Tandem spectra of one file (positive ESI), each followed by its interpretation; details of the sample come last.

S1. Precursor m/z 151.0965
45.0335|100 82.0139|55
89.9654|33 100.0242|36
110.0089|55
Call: The ion is C6H15O4+. A better scan would help confirm this. Much of the strong signal is not assigned to this ion. The spectrum may be mixed. RT 1059 s. CE 50.

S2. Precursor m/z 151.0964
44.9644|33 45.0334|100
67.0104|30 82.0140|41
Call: The ion is C6H15O4+. Much of the strong signal is not assigned to this ion. The spectrum may be mixed. RT 1064 s. CE 50.

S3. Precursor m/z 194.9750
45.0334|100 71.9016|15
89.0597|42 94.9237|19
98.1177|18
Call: Unknown. The spectrum may be mixed. RT 1058 s. CE 50.

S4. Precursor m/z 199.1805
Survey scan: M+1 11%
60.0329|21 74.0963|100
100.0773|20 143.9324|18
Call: Tentative composition C11H23N2O+. (p = 0.67). RT 1063 s. CE 50.
Assigned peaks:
- 74.0963 C4H12N+
Structure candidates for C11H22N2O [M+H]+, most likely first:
- 3-cyclohexyl-1,1-diethylurea, CCN(CC)C(=O)NC1CCCCC1, p=37%
- other, p=63%

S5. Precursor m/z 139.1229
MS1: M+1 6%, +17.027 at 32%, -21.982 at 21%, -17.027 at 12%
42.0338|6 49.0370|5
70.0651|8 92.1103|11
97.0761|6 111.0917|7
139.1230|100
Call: The ion is C8H15N2+. (p = 1.00). RT 1064 s. CE 50.
Assigned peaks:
- 139.1230 C8H15N2+ (precursor)
- 111.0917 C6H11N2+
- 97.0761 C5H9N2+
- 70.0651 C4H8N+
- 42.0338 C2H4N+

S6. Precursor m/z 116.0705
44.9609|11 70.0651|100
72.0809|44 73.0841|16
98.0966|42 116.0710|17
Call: Ion C5H10NO2+, likely [M+H]+ of C5H9NO2; structure open. (p = 0.84) The spectrum may be mixed. RT 1062 s. CE 50.
Assigned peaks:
- 116.0710 C5H10NO2+ (precursor)
- 72.0809 C4H10N+
- 70.0651 C4H8N+
Structure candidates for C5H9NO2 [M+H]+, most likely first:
- Proline, O=C(O)C1CCCN1, p=37%
- 3-amino-4-methyloxolan-2-one, CC1COC(=O)C1N, p=3%
- 3-amino-4,4-dimethyloxetan-2-one, CC1(C)OC(=O)C1N, p=3%
- other, p=57%

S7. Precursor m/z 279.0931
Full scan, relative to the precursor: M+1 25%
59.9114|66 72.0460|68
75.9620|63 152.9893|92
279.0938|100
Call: Tentative composition C18H16OP+. A better scan would help confirm this. Much of the strong signal is not assigned to this ion. RT 1067 s. CE 50.

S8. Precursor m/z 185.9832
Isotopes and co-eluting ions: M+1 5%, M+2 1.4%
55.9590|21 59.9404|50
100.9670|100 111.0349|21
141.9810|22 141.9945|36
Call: Reads as inorganic or metal-containing ion. A better scan would help confirm this. (p = 0.78). RT 1065 s. CE 50.

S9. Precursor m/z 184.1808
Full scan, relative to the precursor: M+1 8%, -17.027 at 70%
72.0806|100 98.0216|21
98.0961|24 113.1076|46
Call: Ion C10H22N3+, likely [M+H]+ of C10H21N3; structure open. (p = 0.73). RT 1060 s. CE 50.
Assigned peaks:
- 113.1076 C6H13N2+
- 98.0961 C6H12N+
- 72.0806 C4H10N+

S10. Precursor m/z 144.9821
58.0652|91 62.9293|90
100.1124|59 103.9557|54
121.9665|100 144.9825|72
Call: Reads as inorganic or metal-containing ion. (p = 0.65) The spectrum may be mixed. RT 1063 s. CE 50.

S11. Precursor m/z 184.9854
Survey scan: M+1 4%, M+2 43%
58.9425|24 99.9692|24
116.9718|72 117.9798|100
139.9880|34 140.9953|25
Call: Reads as inorganic or metal-containing ion. (p = 0.80). RT 1065 s. CE 50.

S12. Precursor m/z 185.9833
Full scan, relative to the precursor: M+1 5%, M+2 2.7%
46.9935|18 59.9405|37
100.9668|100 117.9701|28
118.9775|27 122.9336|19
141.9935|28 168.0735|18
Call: Reads as inorganic or metal-containing ion. (p = 0.80). RT 1061 s. CE 50.

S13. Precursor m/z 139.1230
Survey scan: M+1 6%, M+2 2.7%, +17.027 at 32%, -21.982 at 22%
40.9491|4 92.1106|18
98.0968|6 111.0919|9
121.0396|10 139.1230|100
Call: The ion is C8H15N2+. RT 1059 s. CE 50.

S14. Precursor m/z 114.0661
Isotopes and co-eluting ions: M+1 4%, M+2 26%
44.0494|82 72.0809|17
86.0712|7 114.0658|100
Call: [M+H]+ of C4H7N3O, probably Creatinine, CN1CC(=O)NC1=N. (p = 0.87). RT 1066 s. CE 50.
Assigned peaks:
- 114.0658 C4H8N3O+ (precursor)
- 86.0712 C3H8N3+
- 44.0494 C2H6N+
Structure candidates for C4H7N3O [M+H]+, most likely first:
- Creatinine, CN1CC(=O)NC1=N, p=87%
- other, p=13%

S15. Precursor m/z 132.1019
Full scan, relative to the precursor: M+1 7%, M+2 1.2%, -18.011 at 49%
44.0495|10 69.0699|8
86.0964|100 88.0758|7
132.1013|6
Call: Likely Leucine, CC(C)CC(N)C(=O)O or a close isomer (C6H13NO2, [M+H]+). (p = 0.82). RT 1062 s. CE 50.
Assigned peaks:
- 132.1013 C6H14NO2+ (precursor)
- 88.0758 C4H10NO+
- 86.0964 C5H12N+
- 69.0699 C5H9+
- 44.0495 C2H6N+
Structure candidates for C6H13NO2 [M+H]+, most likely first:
- Leucine, CC(C)CC(N)C(=O)O, p=82%
- other, p=18%

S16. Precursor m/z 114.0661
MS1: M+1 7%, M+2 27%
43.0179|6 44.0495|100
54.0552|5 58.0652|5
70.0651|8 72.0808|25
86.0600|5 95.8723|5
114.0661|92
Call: [M+H]+ of C4H7N3O, probably Creatinine, CN1CC(=O)NC1=N. (p = 0.87). RT 1062 s. CE 50.
Assigned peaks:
- 114.0661 C4H8N3O+ (precursor)
- 58.0652 C3H8N+
- 44.0495 C2H6N+
- 43.0179 C2H3O+
Structure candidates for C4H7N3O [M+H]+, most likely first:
- Creatinine, CN1CC(=O)NC1=N, p=87%
- other, p=13%

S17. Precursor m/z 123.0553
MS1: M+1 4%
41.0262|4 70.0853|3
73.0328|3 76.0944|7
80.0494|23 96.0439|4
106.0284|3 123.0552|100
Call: [M+H]+ of C6H6N2O, probably Nicotinamide, NC(=O)c1cccnc1. (p = 0.87). RT 1059 s. CE 50.
Assigned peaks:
- 123.0552 C6H7N2O+ (precursor)
- 106.0284 C6H4NO+
- 96.0439 C5H6NO+
- 80.0494 C5H6N+
Structure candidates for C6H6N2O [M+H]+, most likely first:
- Nicotinamide, NC(=O)c1cccnc1, p=87%
- other, p=13%

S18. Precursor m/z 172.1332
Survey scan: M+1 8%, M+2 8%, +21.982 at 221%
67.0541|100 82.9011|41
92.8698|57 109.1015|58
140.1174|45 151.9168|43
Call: Tentative composition C9H18NO2+. Much of the strong signal is not assigned to this ion. RT 1062 s. CE 50.

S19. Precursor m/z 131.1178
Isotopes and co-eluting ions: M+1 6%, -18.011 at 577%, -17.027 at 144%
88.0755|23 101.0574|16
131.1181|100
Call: Ion C6H15N2O+, likely [M+H]+ of C6H14N2O; structure open. A better scan would help confirm this. (p = 0.82). RT 1065 s. CE 50.
Assigned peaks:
- 131.1181 C6H15N2O+ (precursor)
- 88.0755 C4H10NO+
Structure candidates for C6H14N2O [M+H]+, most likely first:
- 1-Piperazineethanol, OCCN1CCNCC1, p=23%
- other, p=77%

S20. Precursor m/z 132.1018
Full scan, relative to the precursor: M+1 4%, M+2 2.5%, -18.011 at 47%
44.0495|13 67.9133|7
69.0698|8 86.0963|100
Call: Likely Leucine, CC(C)CC(N)C(=O)O or a close isomer (C6H13NO2, [M+H]+). (p = 0.82). RT 1066 s. CE 50.
Assigned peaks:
- 86.0963 C5H12N+
- 69.0698 C5H9+
- 44.0495 C2H6N+
Structure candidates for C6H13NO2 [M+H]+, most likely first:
- Leucine, CC(C)CC(N)C(=O)O, p=82%
- other, p=18%

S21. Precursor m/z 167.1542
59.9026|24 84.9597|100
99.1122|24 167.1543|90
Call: Tentative composition C10H19N2+. A better scan would help confirm this. Much of the strong signal is not assigned to this ion. The spectrum may be mixed. RT 1063 s. CE 50.

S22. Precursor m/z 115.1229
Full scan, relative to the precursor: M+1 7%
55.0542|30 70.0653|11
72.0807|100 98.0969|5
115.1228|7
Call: Ion C6H15N2+, likely [M+H]+ of C6H14N2; structure open. (p = 0.74). RT 1060 s. CE 50.
Assigned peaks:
- 115.1228 C6H15N2+ (precursor)
- 98.0969 C6H12N+
- 72.0807 C4H10N+
- 70.0653 C4H8N+
- 55.0542 C4H7+
Structure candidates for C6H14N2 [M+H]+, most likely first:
- 2,4,5-trimethylimidazolidine, CC1NC(C)C(C)N1, p=5%
- 2-methyl-1,3-diazepane, CC1NCCCCN1, p=4%
- N'-ethenylbutane-1,4-diamine, C=CNCCCCN, p=4%
- 2-(aziridin-1-yl)-2-methylpropan-1-amine, CC(C)(CN)N1CC1, p=3%
- other, p=84%

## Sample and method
Sample origin: Homo sapiens (uninfected)
Instrument: Thermo Orbitrap Exploris 240
Health: uninfected
Treatment: vehicle (DMSO)
Material: red blood cells
Time: 8 h
Run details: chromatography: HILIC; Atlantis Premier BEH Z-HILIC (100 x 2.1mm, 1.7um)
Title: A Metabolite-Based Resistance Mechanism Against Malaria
